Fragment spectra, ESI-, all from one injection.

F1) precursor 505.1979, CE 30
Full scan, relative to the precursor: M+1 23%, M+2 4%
- intermediate: 128.035 [C5H6NO3-] 197.056 [C8H9N2O4-] 216.034 [C8H10NO4S-] 260.079 390.170 [C16H28N3O6S-] 470.161 [C20H28N3O8S- loss of H2O + NH3] 488.178
- dominant: 78.986 [CH3O2S-] 227.140 [C11H19N2O3-] 228.144 [C12H22NOS-] 259.075 [C10H15N2O4S-] 391.172 [C16H27N2O9-] 471.163 489.173
Call: Likely formula C20H34N4O9S ([M-H]-, ion C20H33N4O9S-). Class: Polypeptides. A better scan would help confirm this. Estimated probability 0.93. RT = 3.3 min

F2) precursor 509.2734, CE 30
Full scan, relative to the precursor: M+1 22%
- minor: 114.057 [C5H8NO2-] 130.088 [C6H12NO2-] 170.093 [C7H12N3O2-] 184.073 [C7H10N3O3-] 185.092 224.104 [C10H14N3O3-] 240.172 [C12H22N3O2-] 241.132 [C12H19NO4-•] 284.162 [C13H22N3O4-] 311.212 [C18H25N5-•] 355.203 [C21H27N2O3-] 408.262 [C20H34N5O4-]
- intermediate: 227.140 [C11H19N2O3-]
- dominant: 509.275 [precursor]
Call: Likely formula C23H38N6O7 ([M-H]-, ion C23H37N6O7-). Class: Polypeptides. A better scan would help confirm this. Estimated probability 0.90. RT = 3.4 min

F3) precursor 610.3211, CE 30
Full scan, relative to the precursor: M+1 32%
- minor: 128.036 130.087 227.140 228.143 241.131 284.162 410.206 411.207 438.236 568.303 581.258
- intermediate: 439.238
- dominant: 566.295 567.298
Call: Composition C27H44N7O9-; not identified further. A better scan would help confirm this. RT = 3.4 min

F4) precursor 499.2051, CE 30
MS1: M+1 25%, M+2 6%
- minor: 147.050 213.088 [C9H13N2O4-] 223.109 239.067 [C10H11N2O5-] 240.070 241.119 [C11H17N2O4-] 242.123 257.078 [C10H13N2O6-] 258.081 370.162 [C16H24N3O7-]
- intermediate: 129.039 146.046 [C5H8NO4-] 371.164
- dominant: 128.035 [C5H6NO3-]
Call: Likely formula C21H32N4O10 ([M-H]-, ion C21H31N4O10-). Estimated probability 0.87. RT = 3.4 min.
Structure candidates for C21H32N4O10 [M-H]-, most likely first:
CCC(C)C(NC(=O)C1CCC(=O)N1)C(=O)NC(CCC(=O)O)C(=O)NC(CCC(=O)O)C(=O)O (in silico) 9%
CC(C)CC(NC(=O)C1CCC(=O)N1)C(=O)NC(CCC(=O)O)C(=O)NC(CCC(=O)O)C(=O)O (in silico) 8%
none of these 83%

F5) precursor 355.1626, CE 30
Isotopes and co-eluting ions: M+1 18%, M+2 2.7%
- intermediate: 85.030 [C4H5O2-] 110.025 [C5H4NO2-] 130.088 [C6H12NO2-] 145.062 [C5H9N2O3-] 187.109 [C8H15N2O3-] 209.030 210.078 [C10H12NO4-] 222.126 [C11H16N3O2-] 267.098 [C12H15N2O5- loss of C3H8N2O]
- dominant: 96.009 [C4H2NO2-] 127.051 [C5H7N2O2-] 224.068 [C9H10N3O4-] 225.052 [C9H9N2O5-] 355.162 [precursor]
Call: Composition C15H23N4O6-; not identified further. A better scan would help confirm this. Estimated probability 0.98. RT = 3.4 min

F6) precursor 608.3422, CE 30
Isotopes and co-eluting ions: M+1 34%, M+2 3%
- minor: 88.041 [C3H6NO2-] 153.067 [C7H9N2O2-] 172.109 [C7H14N3O2-] 226.156 [C11H20N3O2-] 242.115 269.162 [C12H21N4O3-] 365.222 382.247 [C18H32N5O4-] 408.261 440.251 [C20H34N5O6-] 519.293 [C25H39N6O6- loss of C3H7NO2]
- intermediate: 185.093 [C8H13N2O3-] 452.252 [C21H34N5O6-]
- dominant: 608.342 [precursor]
Call: Likely formula C28H47N7O8 ([M-H]-, ion C28H46N7O8-). Estimated probability 0.87. RT = 3.4 min

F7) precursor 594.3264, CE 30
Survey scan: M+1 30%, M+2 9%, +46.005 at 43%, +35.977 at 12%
- intermediate: 74.025 [C2H4NO2-] 338.172 [C16H24N3O5-] 340.199 [C15H26N5O4-]
- dominant: 127.051 [C5H7N2O2-] 128.035 [C5H6NO3-] 195.077 [C9H11N2O3-] 227.140 [C11H19N2O3-] 238.084 239.067 [C10H11N2O5-] 355.199 [C16H27N4O5-] 466.231 [C21H32N5O7-] 533.272 [C25H37N6O7- loss of C2H7NO] 577.263 594.326 [precursor]
Call: Composition C27H44N7O8-; not identified further. Class: Polypeptides. A better scan would help confirm this. Estimated probability 0.92. RT = 3.4 min

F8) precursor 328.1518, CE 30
- minor: 128.035 141.067 171.150 [C9H19N2O-] 185.166 197.130 254.182 266.150 [C13H20N3O3- loss of CH2O3]
- intermediate: 130.088 [C6H12NO2-] 167.046 [C7H7N2O3-] 211.145 [C11H19N2O2-] 254.151 [C12H20N3O3- loss of C2H2O3]
- dominant: 116.072 [C5H10NO2-] 284.235 298.141 [C13H20N3O5- loss of CH2O]
Call: Likely formula C14H23N3O6 ([M-H]-, ion C14H22N3O6-). Estimated probability 0.86. The spectrum may be mixed. RT = 3.4 min

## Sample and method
Organism or sample type: Lacticaseibacillus casei
Mass spectrometer: Thermo Orbitrap Exploris 120
Sample: method: negative ion mode, reversed phase; genotype: wild type; time: 2 hours; dose: 1.5 mM; material: bacterial cells; medium: MRS; treatment: hydrogen peroxide oxidative stress
Study: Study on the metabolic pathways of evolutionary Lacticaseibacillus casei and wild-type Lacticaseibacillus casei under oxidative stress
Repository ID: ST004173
